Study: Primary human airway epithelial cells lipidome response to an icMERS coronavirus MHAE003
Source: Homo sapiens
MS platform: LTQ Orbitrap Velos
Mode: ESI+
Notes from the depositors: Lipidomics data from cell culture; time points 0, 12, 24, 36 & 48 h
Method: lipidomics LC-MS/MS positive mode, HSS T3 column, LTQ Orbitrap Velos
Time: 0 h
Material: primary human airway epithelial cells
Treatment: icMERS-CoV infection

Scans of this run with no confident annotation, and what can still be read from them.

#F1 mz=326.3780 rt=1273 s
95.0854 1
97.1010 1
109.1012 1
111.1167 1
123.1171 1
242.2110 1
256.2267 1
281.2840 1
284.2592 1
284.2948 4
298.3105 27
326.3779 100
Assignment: Ion formula probably C22H48N+. A better scan would help confirm this.

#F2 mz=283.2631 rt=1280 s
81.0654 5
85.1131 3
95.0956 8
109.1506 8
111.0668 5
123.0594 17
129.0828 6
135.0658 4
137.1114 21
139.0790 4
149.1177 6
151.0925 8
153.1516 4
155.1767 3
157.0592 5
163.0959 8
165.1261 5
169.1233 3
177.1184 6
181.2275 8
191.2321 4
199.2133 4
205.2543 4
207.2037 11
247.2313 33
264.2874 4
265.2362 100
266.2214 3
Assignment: Ion formula probably C18H35O2+. Some main peaks are unassigned, so the spectrum may be mixed.

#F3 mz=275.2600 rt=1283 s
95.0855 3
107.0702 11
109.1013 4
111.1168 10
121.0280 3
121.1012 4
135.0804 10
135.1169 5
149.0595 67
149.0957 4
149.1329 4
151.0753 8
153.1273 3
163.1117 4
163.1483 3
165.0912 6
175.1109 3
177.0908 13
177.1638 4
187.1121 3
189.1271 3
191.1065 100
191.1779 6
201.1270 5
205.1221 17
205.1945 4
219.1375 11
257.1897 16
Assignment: No annotation.

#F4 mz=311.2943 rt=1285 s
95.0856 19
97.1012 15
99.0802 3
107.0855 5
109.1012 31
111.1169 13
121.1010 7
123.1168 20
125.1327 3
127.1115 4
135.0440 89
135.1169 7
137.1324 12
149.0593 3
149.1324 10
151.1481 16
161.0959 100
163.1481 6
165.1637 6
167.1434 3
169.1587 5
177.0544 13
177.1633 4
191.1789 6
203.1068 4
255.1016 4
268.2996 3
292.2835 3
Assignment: Fragments: 151.1481 C11H19+, 123.1168 C9H15+, 109.1012 C8H13+, 95.0856 C7H11+. Ion C20H39O2+, likely [M+H]+ of C20H38O2; structure open.

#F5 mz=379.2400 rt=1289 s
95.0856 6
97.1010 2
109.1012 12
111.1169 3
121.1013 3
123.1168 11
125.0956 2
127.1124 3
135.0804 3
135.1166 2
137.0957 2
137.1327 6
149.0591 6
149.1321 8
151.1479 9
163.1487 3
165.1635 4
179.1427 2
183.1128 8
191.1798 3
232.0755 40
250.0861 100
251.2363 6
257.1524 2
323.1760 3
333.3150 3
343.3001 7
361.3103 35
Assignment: Fragment formulas: 250.0861 C16H12NO2+, 151.1479 C11H19+, 123.1168 C9H15+, 109.1012 C8H13+. [M+NH4]+ of C24H27NO2; best candidate, uncertain: Octocrylene, CCCCC(CC)COC(=O)C(C#N)=C(c1ccccc1)c1ccccc1. Class: Benzene and substituted derivatives. (p = 0.70).
Chance of each structure for C24H27NO2 [M+NH4]+: Octocrylene, CCCCC(CC)COC(=O)C(C#N)=C(c1ccccc1)c1ccccc1 0.70; octan-2-yl 2-cyano-3,3-diphenylprop-2-enoate, CCCCCCC(C)OC(=O)C(C#N)=C(c1ccccc1)c1ccccc1 0.14; octyl 2-cyano-3,3-diphenylprop-2-enoate, CCCCCCCCOC(=O)C(C#N)=C(c1ccccc1)c1ccccc1 0.03; not listed 0.13

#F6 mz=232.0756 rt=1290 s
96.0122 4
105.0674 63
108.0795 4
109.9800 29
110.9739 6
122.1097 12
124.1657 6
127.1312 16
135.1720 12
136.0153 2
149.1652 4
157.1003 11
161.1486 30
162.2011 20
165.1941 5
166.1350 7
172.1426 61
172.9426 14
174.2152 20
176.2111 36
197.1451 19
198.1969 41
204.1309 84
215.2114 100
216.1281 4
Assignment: Composition C16H10NO+; not identified further. A better scan would help confirm this. Some main peaks are unassigned, so the spectrum may be mixed.

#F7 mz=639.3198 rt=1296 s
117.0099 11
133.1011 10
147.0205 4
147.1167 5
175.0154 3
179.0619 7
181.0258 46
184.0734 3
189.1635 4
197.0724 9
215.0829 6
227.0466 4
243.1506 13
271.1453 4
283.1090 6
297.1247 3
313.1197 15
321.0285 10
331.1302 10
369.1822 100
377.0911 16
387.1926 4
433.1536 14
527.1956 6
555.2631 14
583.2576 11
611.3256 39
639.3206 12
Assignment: Candidate ion formulas, none certain: C33H53O8P2+ (100% of fragment height). Top candidate: [M+H]+ of C33H52O8P2. Losses from the precursor: CO to 611.3256, C4H8 to 583.2576. Small ions: 133.1011 C10H13+.

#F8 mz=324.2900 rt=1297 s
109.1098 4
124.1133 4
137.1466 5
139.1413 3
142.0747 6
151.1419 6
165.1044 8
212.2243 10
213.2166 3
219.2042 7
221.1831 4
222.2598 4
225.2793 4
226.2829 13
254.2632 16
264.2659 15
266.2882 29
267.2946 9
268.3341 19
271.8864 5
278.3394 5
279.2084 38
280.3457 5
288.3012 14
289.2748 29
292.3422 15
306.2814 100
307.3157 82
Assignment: Composition C20H38NO2+; not identified further. Some main peaks are unassigned, so the spectrum may be mixed.
